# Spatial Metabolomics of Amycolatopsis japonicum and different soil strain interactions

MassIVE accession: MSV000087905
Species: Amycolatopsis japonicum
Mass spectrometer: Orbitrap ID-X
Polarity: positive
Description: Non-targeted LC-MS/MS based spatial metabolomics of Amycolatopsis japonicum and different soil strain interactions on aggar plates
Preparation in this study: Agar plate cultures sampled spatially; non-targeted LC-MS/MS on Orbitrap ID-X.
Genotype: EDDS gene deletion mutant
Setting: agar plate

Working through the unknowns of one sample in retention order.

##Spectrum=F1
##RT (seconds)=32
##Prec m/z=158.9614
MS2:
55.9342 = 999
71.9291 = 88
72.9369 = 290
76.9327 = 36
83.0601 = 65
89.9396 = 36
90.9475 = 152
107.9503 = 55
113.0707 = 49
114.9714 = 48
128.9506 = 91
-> Likely inorganic or metal-containing ion.

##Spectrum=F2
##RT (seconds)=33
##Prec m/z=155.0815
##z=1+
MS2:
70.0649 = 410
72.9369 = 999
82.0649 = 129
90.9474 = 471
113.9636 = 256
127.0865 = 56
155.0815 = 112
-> Best ion formula, uncertain: C7H11N2O2+. Some main peaks are unassigned, so the spectrum may be mixed.

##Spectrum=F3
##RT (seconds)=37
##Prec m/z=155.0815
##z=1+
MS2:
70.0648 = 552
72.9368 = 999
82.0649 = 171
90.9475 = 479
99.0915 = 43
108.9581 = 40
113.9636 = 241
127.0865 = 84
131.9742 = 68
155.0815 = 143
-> Best ion formula, uncertain: C7H11N2O2+. Some main peaks are unassigned, so the spectrum may be mixed.

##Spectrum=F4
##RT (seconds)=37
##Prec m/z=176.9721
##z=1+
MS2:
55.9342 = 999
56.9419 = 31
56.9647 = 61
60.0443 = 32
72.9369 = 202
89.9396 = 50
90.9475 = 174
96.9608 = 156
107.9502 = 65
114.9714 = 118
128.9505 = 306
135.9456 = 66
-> Likely inorganic or metal-containing ion.

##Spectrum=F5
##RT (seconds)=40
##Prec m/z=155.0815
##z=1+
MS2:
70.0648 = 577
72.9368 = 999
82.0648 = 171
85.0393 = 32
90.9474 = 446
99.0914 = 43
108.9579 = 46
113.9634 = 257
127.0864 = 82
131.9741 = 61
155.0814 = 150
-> Best ion formula, uncertain: C7H11N2O2+. Some main peaks are unassigned, so the spectrum may be mixed.

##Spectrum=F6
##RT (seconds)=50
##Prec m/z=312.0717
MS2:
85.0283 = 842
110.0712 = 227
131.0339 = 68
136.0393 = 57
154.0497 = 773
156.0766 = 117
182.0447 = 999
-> Best ion formula, uncertain: C13H14NO8+.
Peak formulas, by exact mass: m/z 85.0283 C4H5O2+; m/z 131.0339 C5H7O4+; m/z 136.0393 C7H6NO2+; m/z 154.0497 C7H8NO3+; m/z 182.0447 C8H8NO4+

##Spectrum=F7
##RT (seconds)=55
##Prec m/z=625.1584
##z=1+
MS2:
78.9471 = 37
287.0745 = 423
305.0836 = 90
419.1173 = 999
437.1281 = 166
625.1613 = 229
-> Likely formula C22H34O19 ([M+Na]+, ion C22H34NaO19+). Likely class: Organooxygen compounds.
Peak formulas, by exact mass: m/z 305.0836 C10H18NaO9+; m/z 419.1173 C17H23O12+; m/z 437.1281 C17H25O13+; m/z 625.1613 precursor
Possible structures for C22H34O19 [M+Na]+ (probability): 0.46 Ribocitrin, O=C(O)CCC(CC(=O)O)(OC1OC(CO)C(OC2OC(CO)C(O)C2OC2OC(CO)C(O)C2O)C1O)C(=O)O; 0.18 O=C(O)CCC(CC(=O)O)(OC1OC(CO)C(OC2OC(CO)C(O)C2O)C1OC1OC(CO)C(O)C1O)C(=O)O; 0.36 other

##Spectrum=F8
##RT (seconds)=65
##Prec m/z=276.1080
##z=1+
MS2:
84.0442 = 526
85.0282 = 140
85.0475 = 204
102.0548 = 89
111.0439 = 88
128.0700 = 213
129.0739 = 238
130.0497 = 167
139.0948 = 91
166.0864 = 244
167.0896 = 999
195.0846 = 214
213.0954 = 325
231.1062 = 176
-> Likely formula C11H17NO7 ([M+H]+, ion C11H18NO7+).

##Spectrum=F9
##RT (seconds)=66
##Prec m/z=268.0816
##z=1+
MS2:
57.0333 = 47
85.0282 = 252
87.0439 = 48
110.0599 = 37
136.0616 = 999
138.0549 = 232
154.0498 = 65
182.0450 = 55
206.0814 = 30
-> Best ion formula, uncertain: C12H14NO6+.

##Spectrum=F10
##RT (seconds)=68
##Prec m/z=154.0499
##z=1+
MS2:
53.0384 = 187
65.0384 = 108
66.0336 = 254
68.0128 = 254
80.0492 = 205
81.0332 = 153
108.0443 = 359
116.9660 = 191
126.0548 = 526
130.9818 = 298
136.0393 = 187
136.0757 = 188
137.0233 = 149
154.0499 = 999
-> Likely formula C7H7NO3 ([M+H]+, ion C7H8NO3+).
Peak formulas, by exact mass: m/z 53.0384 C4H5+; m/z 65.0384 C5H5+ (C2H3NO3 lost); m/z 66.0336 C4H4N+ (C3H4O3 lost); m/z 68.0128 C3H2NO+ (C4H6O2 lost); m/z 80.0492 C5H6N+ (C2H2O3 lost); m/z 81.0332 C5H5O+ (C2H3NO2 lost); m/z 108.0443 C6H6NO+ (CH2O2 lost); m/z 126.0548 C6H8NO2+ (CO lost); m/z 136.0393 C7H6NO2+ (H2O lost); m/z 137.0233 C7H5O3+ (NH3 lost); m/z 154.0499 precursor
Possible structures for C7H7NO3 [M+H]+ (probability): 0.08 3-amino-5-hydroxybenzoic acid, Nc1cc(O)cc(C(=O)O)c1; 0.05 Maleimycin, O=C1N=C(O)C2=C1C(O)CC2; 0.87 other

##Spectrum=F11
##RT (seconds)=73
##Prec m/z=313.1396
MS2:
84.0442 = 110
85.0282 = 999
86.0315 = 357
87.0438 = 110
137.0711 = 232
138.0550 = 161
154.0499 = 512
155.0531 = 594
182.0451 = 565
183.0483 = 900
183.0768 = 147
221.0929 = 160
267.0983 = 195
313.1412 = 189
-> Best ion formula, uncertain: C14H21N2O6+.
Peak formulas, by exact mass: m/z 84.0442 C4H6NO+; m/z 85.0282 C4H5O2+; m/z 87.0438 C4H7O2+; m/z 137.0711 C7H9N2O+; m/z 138.0550 C7H8NO2+; m/z 154.0499 C7H8NO3+; m/z 182.0451 C8H8NO4+; m/z 183.0768 C8H11N2O3+; m/z 313.1412 precursor

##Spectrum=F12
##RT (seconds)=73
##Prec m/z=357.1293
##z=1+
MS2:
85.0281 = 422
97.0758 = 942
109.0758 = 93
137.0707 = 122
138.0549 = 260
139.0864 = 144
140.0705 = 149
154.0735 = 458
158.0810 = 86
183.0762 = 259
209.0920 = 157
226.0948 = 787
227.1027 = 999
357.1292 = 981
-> Best ion formula, uncertain: C15H21N2O8+. Another ion of the same compound would help confirm this.
Peak formulas, by exact mass: m/z 85.0281 C4H5O2+; m/z 97.0758 C5H9N2+; m/z 109.0758 C6H9N2+; m/z 137.0707 C7H9N2O+; m/z 138.0549 C7H8NO2+; m/z 139.0864 C7H11N2O+; m/z 140.0705 C7H10NO2+; m/z 154.0735 C7H10N2O2+•; m/z 158.0810 C7H12NO3+; m/z 183.0762 C8H11N2O3+; m/z 209.0920 C10H13N2O3+; m/z 226.0948 C10H14N2O4+•; m/z 227.1027 C10H15N2O4+; m/z 357.1292 precursor

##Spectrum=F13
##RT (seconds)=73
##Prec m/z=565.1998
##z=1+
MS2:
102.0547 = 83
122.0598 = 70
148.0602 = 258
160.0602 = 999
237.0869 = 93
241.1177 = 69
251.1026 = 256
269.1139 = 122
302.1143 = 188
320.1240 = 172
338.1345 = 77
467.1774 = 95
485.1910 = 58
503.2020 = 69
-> Best ion formula, uncertain: C21H33N4O14+.
Peak formulas, by exact mass: m/z 102.0547 C4H8NO2+; m/z 122.0598 C7H8NO+; m/z 148.0602 C5H10NO4+; m/z 160.0602 C6H10NO4+; m/z 237.0869 C11H13N2O4+; m/z 241.1177 C11H17N2O4+; m/z 251.1026 C12H15N2O4+; m/z 302.1143 C17H18O5+•; m/z 320.1240 C15H18N3O5+; m/z 338.1345 C15H20N3O6+; m/z 467.1774 C20H27N4O9+ (CH6O5 lost)

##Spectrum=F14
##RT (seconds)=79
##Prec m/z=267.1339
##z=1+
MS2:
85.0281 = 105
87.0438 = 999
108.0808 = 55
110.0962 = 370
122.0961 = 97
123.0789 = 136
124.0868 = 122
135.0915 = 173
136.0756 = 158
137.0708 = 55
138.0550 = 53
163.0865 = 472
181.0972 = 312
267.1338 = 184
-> Likely formula C13H18N2O4 ([M+H]+, ion C13H19N2O4+). A better scan would help confirm this.
Peak formulas, by exact mass: m/z 85.0281 C4H5O2+; m/z 87.0438 C4H7O2+; m/z 108.0808 C7H10N+; m/z 110.0962 C7H12N+; m/z 122.0961 C8H12N+; m/z 135.0915 C8H11N2+; m/z 136.0756 C8H10NO+; m/z 137.0708 C7H9N2O+; m/z 138.0550 C7H8NO2+; m/z 163.0865 C9H11N2O+; m/z 181.0972 C9H13N2O2+ (C4H6O2 lost); m/z 267.1338 precursor

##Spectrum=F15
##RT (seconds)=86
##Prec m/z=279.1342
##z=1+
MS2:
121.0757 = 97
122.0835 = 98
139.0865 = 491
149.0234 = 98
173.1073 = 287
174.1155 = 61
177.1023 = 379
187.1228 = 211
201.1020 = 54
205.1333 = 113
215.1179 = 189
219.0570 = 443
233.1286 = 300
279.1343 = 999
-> Best ion formula, uncertain: C14H19N2O4+.
Peak formulas, by exact mass: m/z 121.0757 C7H9N2+; m/z 122.0835 C7H10N2+•; m/z 139.0865 C7H11N2O+; m/z 149.0234 C8H5O3+; m/z 173.1073 C11H13N2+; m/z 174.1155 C11H14N2+•; m/z 177.1023 C10H13N2O+; m/z 187.1228 C12H15N2+ (C2H4O4 lost); m/z 201.1020 C12H13N2O+ (C2H6O3 lost); m/z 205.1333 C12H17N2O+ (C2H2O3 lost); m/z 215.1179 C13H15N2O+ (CH2O2 + H2O lost); m/z 233.1286 C13H17N2O2+ (CH2O2 lost); m/z 279.1343 precursor

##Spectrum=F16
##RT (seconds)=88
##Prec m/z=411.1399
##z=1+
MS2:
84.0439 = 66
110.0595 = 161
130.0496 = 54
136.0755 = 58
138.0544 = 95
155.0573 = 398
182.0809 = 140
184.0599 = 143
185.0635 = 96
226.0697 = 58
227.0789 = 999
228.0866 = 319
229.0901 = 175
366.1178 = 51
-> By mass alone: 138.0544 C7H8NO2+, 136.0755 C8H10NO+, 130.0496 C5H8NO3+, 110.0595 C6H8NO+, 84.0439 C4H6NO+. Formula: undetermined. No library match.

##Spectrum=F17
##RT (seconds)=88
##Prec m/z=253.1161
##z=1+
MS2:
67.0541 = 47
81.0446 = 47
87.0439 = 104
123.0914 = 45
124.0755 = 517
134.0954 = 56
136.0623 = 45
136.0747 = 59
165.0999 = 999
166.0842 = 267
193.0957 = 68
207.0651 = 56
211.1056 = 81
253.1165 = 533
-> Likely formula C10H18N2O4 ([M+Na]+, ion C10H18N2NaO4+). A better scan would help confirm this.
Peak formulas, by exact mass: m/z 67.0541 C5H7+; m/z 81.0446 C4H5N2+; m/z 87.0439 C4H7O2+; m/z 123.0914 C7H11N2+; m/z 124.0755 C7H10NO+; m/z 134.0954 C9H12N+; m/z 136.0747 C8H10NO+; m/z 165.0999 C7H14N2NaO+ (C3H4O3 lost); m/z 166.0842 C7H13NNaO2+ (C3H5NO2 lost); m/z 211.1056 C8H16N2NaO3+ (C2H2O lost); m/z 253.1165 precursor
Possible structures for C10H18N2O4 [M+Na]+ (probability): 0.38 N,N'-Diacetyl-lysine, CC(=O)NCCCCC(NC(C)=O)C(=O)O; 0.62 other

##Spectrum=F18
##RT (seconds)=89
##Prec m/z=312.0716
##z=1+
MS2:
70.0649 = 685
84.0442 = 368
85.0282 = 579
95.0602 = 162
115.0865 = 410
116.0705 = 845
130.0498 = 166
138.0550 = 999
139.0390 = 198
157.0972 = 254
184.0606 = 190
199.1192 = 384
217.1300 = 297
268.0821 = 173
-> Best ion formula, uncertain: C13H14NO8+. A better scan would help confirm this.
Peak formulas, by exact mass: m/z 70.0649 C4H8N+; m/z 84.0442 C4H6NO+; m/z 85.0282 C4H5O2+; m/z 116.0705 C5H10NO2+; m/z 130.0498 C5H8NO3+; m/z 138.0550 C7H8NO2+; m/z 139.0390 C7H7O3+; m/z 184.0606 C8H10NO4+; m/z 268.0821 C12H14NO6+ (CO2 lost)

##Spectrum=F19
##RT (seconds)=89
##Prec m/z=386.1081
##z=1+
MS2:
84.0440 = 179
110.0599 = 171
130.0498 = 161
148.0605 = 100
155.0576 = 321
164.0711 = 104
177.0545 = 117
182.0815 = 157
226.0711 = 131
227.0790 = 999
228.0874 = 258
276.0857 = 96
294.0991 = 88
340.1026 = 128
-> Best ion formula, uncertain: C16H20NO10+.
Peak formulas, by exact mass: m/z 84.0440 C4H6NO+; m/z 110.0599 C6H8NO+; m/z 130.0498 C5H8NO3+; m/z 148.0605 C5H10NO4+; m/z 155.0576 C7H9NO3+•; m/z 164.0711 C9H10NO2+; m/z 177.0545 C10H9O3+; m/z 182.0815 C9H12NO3+; m/z 226.0711 C10H12NO5+; m/z 227.0790 C10H13NO5+•; m/z 276.0857 C14H14NO5+; m/z 340.1026 C15H18NO8+ (CH2O2 lost)

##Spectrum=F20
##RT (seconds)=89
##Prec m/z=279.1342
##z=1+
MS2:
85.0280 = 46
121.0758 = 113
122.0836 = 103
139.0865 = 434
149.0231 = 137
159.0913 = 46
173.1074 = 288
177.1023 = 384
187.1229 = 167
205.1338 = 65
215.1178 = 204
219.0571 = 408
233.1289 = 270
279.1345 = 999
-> Best ion formula, uncertain: C14H19N2O4+.
Peak formulas, by exact mass: m/z 85.0280 C4H5O2+; m/z 121.0758 C7H9N2+; m/z 122.0836 C7H10N2+•; m/z 139.0865 C7H11N2O+; m/z 149.0231 C8H5O3+; m/z 159.0913 C10H11N2+; m/z 173.1074 C11H13N2+; m/z 177.1023 C10H13N2O+; m/z 187.1229 C12H15N2+ (C2H4O4 lost); m/z 205.1338 C12H17N2O+ (C2H2O3 lost); m/z 215.1178 C13H15N2O+ (CH2O2 + H2O lost); m/z 233.1289 C13H17N2O2+ (CH2O2 lost); m/z 279.1345 precursor

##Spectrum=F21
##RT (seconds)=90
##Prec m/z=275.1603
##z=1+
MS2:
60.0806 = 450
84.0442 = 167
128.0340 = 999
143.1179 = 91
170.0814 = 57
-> Best ion formula, uncertain: C12H23N2O5+.
Peak formulas, by exact mass: m/z 60.0806 C3H10N+; m/z 84.0442 C4H6NO+; m/z 128.0340 C5H6NO3+; m/z 143.1179 C7H15N2O+; m/z 170.0814 C8H12NO3+

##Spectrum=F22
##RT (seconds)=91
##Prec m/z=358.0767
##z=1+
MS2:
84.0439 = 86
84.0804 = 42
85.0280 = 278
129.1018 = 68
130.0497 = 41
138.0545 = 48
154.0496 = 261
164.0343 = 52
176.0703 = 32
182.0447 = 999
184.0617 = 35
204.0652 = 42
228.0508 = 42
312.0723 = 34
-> Likely formula C14H15NO10 ([M+H]+, ion C14H16NO10+).
Peak formulas, by exact mass: m/z 84.0439 C4H6NO+; m/z 84.0804 C5H10N+; m/z 85.0280 C4H5O2+; m/z 130.0497 C5H8NO3+; m/z 138.0545 C7H8NO2+; m/z 154.0496 C7H8NO3+; m/z 164.0343 C8H6NO3+; m/z 182.0447 C8H8NO4+; m/z 204.0652 C11H10NO3+; m/z 228.0508 C9H10NO6+

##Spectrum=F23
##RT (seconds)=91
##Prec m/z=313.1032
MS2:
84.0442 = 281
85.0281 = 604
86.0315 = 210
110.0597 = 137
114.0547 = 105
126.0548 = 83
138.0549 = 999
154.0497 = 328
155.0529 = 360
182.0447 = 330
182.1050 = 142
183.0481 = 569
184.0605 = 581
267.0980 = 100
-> Best ion formula, uncertain: C13H17N2O7+. Likely class: Carboxylic acids and derivatives.
Peak formulas, by exact mass: m/z 84.0442 C4H6NO+; m/z 85.0281 C4H5O2+; m/z 110.0597 C6H8NO+; m/z 114.0547 C5H8NO2+; m/z 126.0548 C6H8NO2+; m/z 138.0549 C7H8NO2+; m/z 154.0497 C7H8NO3+; m/z 182.0447 C8H8NO4+; m/z 182.1050 C9H14N2O2+•; m/z 184.0605 C8H10NO4+; m/z 267.0980 C12H15N2O5+ (CH2O2 lost)

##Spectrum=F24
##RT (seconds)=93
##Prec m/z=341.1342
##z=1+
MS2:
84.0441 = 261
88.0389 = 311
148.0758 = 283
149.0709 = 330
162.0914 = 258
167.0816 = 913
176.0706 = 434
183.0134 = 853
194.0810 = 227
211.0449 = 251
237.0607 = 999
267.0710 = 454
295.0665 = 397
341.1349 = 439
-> Best ion formula, uncertain: C15H21N2O7+. Another ion of the same compound would help confirm this.
Peak formulas, by exact mass: m/z 84.0441 C4H6NO+; m/z 88.0389 C3H6NO2+; m/z 148.0758 C9H10NO+; m/z 149.0709 C8H9N2O+; m/z 162.0914 C10H12NO+; m/z 167.0816 C8H11N2O2+; m/z 176.0706 C10H10NO2+; m/z 194.0810 C10H12NO3+; m/z 341.1349 precursor

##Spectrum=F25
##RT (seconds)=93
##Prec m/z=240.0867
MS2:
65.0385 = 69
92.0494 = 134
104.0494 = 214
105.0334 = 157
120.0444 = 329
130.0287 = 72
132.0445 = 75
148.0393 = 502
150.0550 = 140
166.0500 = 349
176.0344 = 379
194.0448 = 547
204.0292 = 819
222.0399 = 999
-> Likely formula C11H13NO5 ([M+H]+, ion C11H14NO5+).
Peak formulas, by exact mass: m/z 65.0385 C5H5+; m/z 92.0494 C6H6N+; m/z 104.0494 C7H6N+; m/z 105.0334 C7H5O+; m/z 120.0444 C7H6NO+; m/z 132.0445 C8H6NO+; m/z 148.0393 C8H6NO2+ (C3H8O3 lost); m/z 150.0550 C8H8NO2+ (C3H6O3 lost); m/z 166.0500 C8H8NO3+ (C3H6O2 lost); m/z 176.0344 C9H6NO3+ (C2H8O2 lost); m/z 194.0448 C9H8NO4+ (C2H6O lost)

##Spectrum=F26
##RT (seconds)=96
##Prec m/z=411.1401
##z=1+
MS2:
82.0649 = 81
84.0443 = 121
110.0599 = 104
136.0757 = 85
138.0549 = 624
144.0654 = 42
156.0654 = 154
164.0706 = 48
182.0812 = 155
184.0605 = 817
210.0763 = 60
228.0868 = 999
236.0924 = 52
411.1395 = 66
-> Formula candidates: C18H23N2O9+ (94% of fragment height). Top candidate: [M+H]+ of C18H22N2O9. If C18H23N2O9+: fragments: 228.0868 C10H14NO5+, 210.0763 C10H12NO4+, 184.0605 C8H10NO4+, 182.0812 C9H12NO3+, 164.0706 C9H10NO2+, 156.0654 C7H10NO3+, 144.0654 C6H10NO3+, 138.0549 C7H8NO2+, 136.0757 C8H10NO+, 110.0599 C6H8NO+, 84.0443 C4H6NO+, 82.0649 C5H8N+. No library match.

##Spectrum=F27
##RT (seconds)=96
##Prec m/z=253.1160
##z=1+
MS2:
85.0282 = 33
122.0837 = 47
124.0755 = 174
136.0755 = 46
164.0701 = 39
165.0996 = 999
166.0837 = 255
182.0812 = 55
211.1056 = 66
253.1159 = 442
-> [M+Na]+ of C10H18N2O4, probably N,N'-Diacetyl-lysine, CC(=O)NCCCCC(NC(C)=O)C(=O)O.
Peak formulas, by exact mass: m/z 124.0755 C7H10NO+; m/z 136.0755 C8H10NO+; m/z 165.0996 C7H14N2NaO+ (C3H4O3 lost); m/z 166.0837 C7H13NNaO2+ (C3H5NO2 lost); m/z 182.0812 C9H12NO3+ (CH6NNaO lost); m/z 211.1056 C8H16N2NaO3+ (C2H2O lost); m/z 253.1159 precursor
Possible structures for C10H18N2O4 [M+Na]+ (probability): 0.78 N,N'-Diacetyl-lysine, CC(=O)NCCCCC(NC(C)=O)C(=O)O; 0.22 other

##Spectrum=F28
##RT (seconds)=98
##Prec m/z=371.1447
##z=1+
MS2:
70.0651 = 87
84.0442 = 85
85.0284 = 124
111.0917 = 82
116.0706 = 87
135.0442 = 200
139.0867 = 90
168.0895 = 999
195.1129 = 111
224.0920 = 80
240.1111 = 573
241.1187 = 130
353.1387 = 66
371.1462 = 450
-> Precursor loses C6H8O6 to 195.1129. By mass alone: 139.0867 C7H11N2O+, 116.0706 C5H10NO2+, 111.0917 C6H11N2+, 85.0284 C4H5O2+, 84.0442 C4H6NO+, 70.0651 C4H8N+. Formula: undetermined. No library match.

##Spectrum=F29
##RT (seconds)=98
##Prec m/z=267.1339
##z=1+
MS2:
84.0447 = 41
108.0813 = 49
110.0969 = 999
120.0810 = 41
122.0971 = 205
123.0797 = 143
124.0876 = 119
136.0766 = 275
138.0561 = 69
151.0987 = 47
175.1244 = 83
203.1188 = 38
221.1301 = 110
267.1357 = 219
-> Likely formula C13H18N2O4 ([M+H]+, ion C13H19N2O4+). Likely class: Carboxylic acids and derivatives.
Peak formulas, by exact mass: m/z 84.0447 C4H6NO+; m/z 108.0813 C7H10N+; m/z 110.0969 C7H12N+; m/z 120.0810 C8H10N+; m/z 122.0971 C8H12N+; m/z 123.0797 C8H11O+; m/z 267.1357 precursor
